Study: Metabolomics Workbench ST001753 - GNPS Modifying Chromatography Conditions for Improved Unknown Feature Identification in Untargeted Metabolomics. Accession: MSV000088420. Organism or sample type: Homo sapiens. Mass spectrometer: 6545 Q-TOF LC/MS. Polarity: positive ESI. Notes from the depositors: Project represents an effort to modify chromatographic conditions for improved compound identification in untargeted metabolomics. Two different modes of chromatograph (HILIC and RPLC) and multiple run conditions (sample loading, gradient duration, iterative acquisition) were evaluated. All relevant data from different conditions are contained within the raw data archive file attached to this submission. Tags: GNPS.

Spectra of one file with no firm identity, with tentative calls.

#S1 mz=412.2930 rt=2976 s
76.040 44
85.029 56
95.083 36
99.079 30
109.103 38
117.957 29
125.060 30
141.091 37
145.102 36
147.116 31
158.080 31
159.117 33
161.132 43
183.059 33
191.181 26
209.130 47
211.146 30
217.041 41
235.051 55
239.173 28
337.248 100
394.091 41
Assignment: By mass alone: 161.132 C12H17+, 159.117 C12H15+, 147.116 C11H15+, 145.102 C11H13+, 125.060 C7H9O2+, 85.029 C4H5O2+, 76.040 C2H6NO2+.

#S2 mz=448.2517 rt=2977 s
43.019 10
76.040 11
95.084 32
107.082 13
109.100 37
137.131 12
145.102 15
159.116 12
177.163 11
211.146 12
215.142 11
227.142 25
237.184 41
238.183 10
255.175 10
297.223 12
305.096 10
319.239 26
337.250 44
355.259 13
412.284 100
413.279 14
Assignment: By mass alone: 145.102 C11H13+, 76.040 C2H6NO2+, 43.019 C2H3O+.

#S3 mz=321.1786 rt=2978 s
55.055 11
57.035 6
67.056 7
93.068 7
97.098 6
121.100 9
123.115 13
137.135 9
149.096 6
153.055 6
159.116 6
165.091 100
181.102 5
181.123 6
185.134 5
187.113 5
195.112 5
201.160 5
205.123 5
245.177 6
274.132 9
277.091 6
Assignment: By mass alone: 159.116 C12H15+, 55.055 C4H7+.

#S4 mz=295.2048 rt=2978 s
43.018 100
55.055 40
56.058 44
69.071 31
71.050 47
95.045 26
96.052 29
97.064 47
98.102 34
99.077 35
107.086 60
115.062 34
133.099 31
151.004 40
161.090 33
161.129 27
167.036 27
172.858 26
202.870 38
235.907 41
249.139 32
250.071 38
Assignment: By mass alone: 107.086 C8H11+, 71.050 C4H7O+, 69.071 C5H9+, 43.018 C2H3O+. Ranked ion formulas (unconfirmed): C21H27O+ (score 0.28, explains 30%).

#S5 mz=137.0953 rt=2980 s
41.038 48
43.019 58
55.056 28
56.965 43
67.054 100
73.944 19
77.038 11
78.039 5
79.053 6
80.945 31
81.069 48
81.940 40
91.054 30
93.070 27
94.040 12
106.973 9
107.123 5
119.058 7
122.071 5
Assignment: Best ion formula, uncertain: C9H13O+. Estimated probability 0.57.
Peaks: 41.038 = C3H5+ | 43.019 = C2H3O+ | 67.054 = C5H7+ | 77.038 = C6H5+ | 79.053 = C6H7+ | 81.069 = C6H9+ | 91.054 = C7H7+ | 93.070 = C7H9+

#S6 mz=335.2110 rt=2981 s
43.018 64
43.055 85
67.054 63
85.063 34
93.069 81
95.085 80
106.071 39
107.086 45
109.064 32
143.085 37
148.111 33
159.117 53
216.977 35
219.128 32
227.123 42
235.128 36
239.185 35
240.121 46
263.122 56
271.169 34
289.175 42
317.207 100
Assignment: By mass alone: 159.117 C12H15+, 148.111 C10H14N+, 107.086 C8H11+, 95.085 C7H11+, 67.054 C5H7+, 43.055 C3H7+, 43.018 C2H3O+.

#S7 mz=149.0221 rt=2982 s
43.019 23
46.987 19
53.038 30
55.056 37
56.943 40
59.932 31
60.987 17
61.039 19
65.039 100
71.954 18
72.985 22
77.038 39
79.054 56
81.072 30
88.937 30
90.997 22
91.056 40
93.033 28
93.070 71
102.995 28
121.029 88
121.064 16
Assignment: By mass alone: 77.038 C6H5+, 65.039 C5H5+, 53.038 C4H5+, 43.019 C2H3O+.

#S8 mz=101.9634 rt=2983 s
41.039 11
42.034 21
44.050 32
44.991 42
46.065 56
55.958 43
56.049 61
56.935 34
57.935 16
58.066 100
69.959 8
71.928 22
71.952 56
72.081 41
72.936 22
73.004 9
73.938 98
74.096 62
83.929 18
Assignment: Precursor loses CH2O to 71.952, CH2O2 to 55.958.
